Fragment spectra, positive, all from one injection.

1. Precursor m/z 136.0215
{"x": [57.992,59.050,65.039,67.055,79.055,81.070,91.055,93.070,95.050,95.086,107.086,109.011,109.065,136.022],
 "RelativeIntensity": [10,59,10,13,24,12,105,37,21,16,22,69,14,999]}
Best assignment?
Tentative composition C7H6NS+. RT 0.3 min.

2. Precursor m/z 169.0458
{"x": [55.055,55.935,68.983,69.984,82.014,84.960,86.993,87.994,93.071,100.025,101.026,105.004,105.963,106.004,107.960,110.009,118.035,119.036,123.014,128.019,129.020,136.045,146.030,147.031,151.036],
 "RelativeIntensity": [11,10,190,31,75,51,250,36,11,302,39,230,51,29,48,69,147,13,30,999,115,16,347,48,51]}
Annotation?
Probably not a sample metabolite as such: magnesium adduct ion, MgC5H9N2O3+. Confidence 0.85. RT 0.7 min.

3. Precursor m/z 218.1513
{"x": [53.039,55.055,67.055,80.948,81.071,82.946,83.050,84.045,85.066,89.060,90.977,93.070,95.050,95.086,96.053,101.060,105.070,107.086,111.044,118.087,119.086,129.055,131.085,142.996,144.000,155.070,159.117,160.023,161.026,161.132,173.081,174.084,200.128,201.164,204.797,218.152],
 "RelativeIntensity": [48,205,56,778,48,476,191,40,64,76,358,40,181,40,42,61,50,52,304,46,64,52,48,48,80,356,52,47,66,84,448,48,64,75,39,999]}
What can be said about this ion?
The ion is C12H21NNaO+. This ion alone may not settle the call. RT 0.8 min.

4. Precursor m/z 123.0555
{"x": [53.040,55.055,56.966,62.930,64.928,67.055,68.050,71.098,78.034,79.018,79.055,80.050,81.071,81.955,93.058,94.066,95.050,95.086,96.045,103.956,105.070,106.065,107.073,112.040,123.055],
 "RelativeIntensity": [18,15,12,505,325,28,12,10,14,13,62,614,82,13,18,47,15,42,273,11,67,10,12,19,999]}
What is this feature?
[M+H]+ of C6H6N2O, probably Nicotinamide, NC(=O)c1cccnc1. RT 1.0 min.

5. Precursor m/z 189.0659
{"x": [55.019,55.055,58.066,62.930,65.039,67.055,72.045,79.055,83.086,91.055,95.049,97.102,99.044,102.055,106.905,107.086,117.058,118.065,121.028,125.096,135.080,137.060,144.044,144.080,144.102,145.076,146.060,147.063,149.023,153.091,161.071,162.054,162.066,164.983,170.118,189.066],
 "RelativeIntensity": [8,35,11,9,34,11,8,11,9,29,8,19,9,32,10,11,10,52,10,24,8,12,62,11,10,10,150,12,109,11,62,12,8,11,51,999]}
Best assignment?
Tentative composition C10H9N2O2+. Confidence 0.68. RT 1.1 min.
Peaks:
55.019: C3H3O+
65.039: C5H5+
79.055: C6H7+
91.055: C7H7+ (C3H2N2O2 lost)
95.049: C6H7O+ (C4H2N2O lost)
118.065: C8H8N+ (C2HNO2 lost)
121.028: C7H5O2+ (C3H4N2 lost)
144.044: C9H6NO+ (CH3NO lost)
145.076: C9H9N2+ (CO2 lost)
146.060: C9H8NO+ (HNCO lost)
161.071: C9H9N2O+ (CO lost)
189.066: C10H9N2O2+ (precursor)
Chance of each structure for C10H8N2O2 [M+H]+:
1,3-bis(isocyanatomethyl)benzene, O=C=NCc1cccc(CN=C=O)c1 0.13
not listed 0.87

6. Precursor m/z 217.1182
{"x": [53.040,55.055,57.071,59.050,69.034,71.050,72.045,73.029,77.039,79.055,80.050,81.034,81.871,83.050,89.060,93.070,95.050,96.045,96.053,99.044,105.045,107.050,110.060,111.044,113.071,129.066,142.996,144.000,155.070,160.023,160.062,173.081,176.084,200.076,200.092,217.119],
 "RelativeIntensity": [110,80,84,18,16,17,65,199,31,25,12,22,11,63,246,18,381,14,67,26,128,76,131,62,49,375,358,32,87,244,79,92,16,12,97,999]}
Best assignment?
Precursor loses NH3 to 200.092. Small ions: 173.081 C8H13O4+, 155.070 C8H11O3+, 129.066 C5H9N2O2+, 113.071 C5H9N2O+, 111.044 C6H7O2+, 110.060 C6H8NO+, 99.044 C5H7O2+, 95.050 C6H7O+, 89.060 C4H9O2+, 83.050 C5H7O+, 81.034 C5H5O+, 79.055 C6H7+, 73.029 C3H5O2+. Often a marker: 89.060 (polyethylene glycol unit); isomers are possible. RT 1.1 min.

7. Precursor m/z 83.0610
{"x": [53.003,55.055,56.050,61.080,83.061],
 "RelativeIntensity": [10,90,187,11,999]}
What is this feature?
Ion C4H7N2+, likely [M+H]+ of C4H6N2; structure open. Confidence 0.73. RT 1.2 min.
Peaks:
56.050: C3H6N+ (HCN lost)
83.061: C4H7N2+ (precursor)
Chance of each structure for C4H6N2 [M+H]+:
Fomepizole, Cc1cn[nH]c1 0.19
4-methylimidazole, Cc1cnc[nH]1 0.06
1-Methylimidazole, Cn1ccnc1 0.05
2-Methylimidazole, Cc1ncc[nH]1 0.04
not listed 0.66

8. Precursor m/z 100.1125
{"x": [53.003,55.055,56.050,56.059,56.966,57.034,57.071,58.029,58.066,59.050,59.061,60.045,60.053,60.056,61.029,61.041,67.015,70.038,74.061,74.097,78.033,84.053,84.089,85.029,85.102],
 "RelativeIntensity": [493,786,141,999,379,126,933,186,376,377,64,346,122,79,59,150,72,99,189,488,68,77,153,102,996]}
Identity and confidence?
Ion C6H14N+, likely [M+H]+ of C6H13N; structure open. RT 1.3 min.

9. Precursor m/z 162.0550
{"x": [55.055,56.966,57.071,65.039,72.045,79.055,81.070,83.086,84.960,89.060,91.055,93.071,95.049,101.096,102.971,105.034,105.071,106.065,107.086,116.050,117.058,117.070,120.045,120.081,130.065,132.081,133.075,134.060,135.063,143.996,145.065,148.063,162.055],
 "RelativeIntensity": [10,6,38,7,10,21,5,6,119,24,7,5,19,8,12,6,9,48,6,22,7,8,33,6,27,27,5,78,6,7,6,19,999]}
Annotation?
Ion C9H8NO2+, likely [M+H]+ of C9H7NO2; structure open. RT 1.3 min.

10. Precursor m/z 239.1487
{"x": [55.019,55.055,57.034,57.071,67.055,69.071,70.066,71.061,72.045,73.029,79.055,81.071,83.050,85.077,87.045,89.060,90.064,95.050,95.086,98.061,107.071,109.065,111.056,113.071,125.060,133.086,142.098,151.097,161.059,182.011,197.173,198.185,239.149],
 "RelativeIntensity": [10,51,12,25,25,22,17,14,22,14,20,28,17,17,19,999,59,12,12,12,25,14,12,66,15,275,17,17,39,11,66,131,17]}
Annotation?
Tentatively pentaethylene glycol, OCCOCCOCCOCCOCCO or a related isomer (C10H22O6, [M+H]+). Class: Organooxygen compounds. Confidence 0.56. RT 1.4 min.
Peaks:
55.055: C4H7+
89.060: C4H9O2+
133.086: C6H13O3+
239.149: C10H23O6+ (precursor)
Chance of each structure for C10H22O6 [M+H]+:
pentaethylene glycol, OCCOCCOCCOCCOCCO 0.45
not listed 0.55

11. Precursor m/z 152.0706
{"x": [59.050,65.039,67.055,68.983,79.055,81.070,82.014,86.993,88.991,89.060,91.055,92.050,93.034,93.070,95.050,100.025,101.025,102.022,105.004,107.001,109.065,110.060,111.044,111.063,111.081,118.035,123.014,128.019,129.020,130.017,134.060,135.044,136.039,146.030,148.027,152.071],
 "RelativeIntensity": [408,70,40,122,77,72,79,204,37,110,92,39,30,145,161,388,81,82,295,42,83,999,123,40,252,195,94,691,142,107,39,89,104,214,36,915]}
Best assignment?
[M+H]+ of C8H9NO2, probably Acetaminophen, CC(=O)Nc1ccc(O)cc1. RT 1.4 min.

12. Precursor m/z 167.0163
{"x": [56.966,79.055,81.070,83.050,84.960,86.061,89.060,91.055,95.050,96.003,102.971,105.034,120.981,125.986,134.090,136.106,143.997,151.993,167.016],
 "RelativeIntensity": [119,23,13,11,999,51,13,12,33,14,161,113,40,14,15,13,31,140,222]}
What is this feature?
Probably not a sample metabolite as such: calcium adduct ion, CaC2H11N2O2S+. Confidence 0.60. RT 1.5 min.

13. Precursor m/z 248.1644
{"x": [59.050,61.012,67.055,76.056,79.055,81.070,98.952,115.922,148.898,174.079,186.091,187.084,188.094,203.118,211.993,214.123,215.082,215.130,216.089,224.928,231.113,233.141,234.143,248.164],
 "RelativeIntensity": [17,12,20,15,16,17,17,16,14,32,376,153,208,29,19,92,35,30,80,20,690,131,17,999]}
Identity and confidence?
The ion is C15H22NO2+. This scan alone may not settle the call. RT 1.5 min.

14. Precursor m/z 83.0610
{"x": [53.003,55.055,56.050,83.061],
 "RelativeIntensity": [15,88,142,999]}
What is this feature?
Ion C4H7N2+, likely [M+H]+ of C4H6N2; structure open. Confidence 0.73. RT 1.7 min.
Peaks:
56.050: C3H6N+ (HCN lost)
83.061: C4H7N2+ (precursor)
Chance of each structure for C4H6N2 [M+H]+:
Fomepizole, Cc1cn[nH]c1 0.19
4-methylimidazole, Cc1cnc[nH]1 0.06
1-Methylimidazole, Cn1ccnc1 0.05
2-Methylimidazole, Cc1ncc[nH]1 0.04
not listed 0.66

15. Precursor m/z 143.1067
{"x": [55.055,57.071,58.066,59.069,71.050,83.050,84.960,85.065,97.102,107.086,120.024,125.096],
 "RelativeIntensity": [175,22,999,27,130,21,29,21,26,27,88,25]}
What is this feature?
Ion C8H15O2+, likely [M+H]+ of C8H14O2; structure open. RT 1.8 min.

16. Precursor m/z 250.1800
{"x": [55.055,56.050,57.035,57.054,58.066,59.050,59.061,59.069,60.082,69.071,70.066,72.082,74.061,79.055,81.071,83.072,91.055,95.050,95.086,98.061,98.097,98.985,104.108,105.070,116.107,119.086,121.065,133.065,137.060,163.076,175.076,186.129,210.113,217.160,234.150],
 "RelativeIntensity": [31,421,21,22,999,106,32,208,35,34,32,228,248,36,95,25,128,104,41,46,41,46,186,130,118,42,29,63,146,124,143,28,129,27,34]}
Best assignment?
Ion C15H24NO2+, likely [M+H]+ of C15H23NO2; structure open. Confidence 0.74. RT 2.0 min.
Peaks:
56.050: C3H6N+
58.066: C3H8N+
59.050: C3H7O+
72.082: C4H10N+
74.061: C3H8NO+
81.071: C6H9+
91.055: C7H7+
95.050: C6H7O+
95.086: C7H11+
98.061: C5H8NO+
98.097: C6H12N+
104.108: C5H14NO+
105.070: C8H9+
116.107: C6H14NO+
119.086: C9H11+
133.065: C9H9O+
137.060: C8H9O2+
163.076: C10H11O2+ (C5H13N lost)
Chance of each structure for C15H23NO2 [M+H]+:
alprenolol, C=CCc1ccccc1OCC(O)CNC(C)C 0.27
Procinolol, CC(C)NCC(O)COc1ccccc1C1CC1 0.04
not listed 0.69

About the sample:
Source given for the study: Water
Preparation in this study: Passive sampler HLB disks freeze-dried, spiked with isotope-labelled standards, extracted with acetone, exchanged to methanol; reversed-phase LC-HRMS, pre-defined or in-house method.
Sample: material: river water passive sampler extract; method: pre-defined method, reversed-phase LC-HRMS
Keywords: Network
Accession: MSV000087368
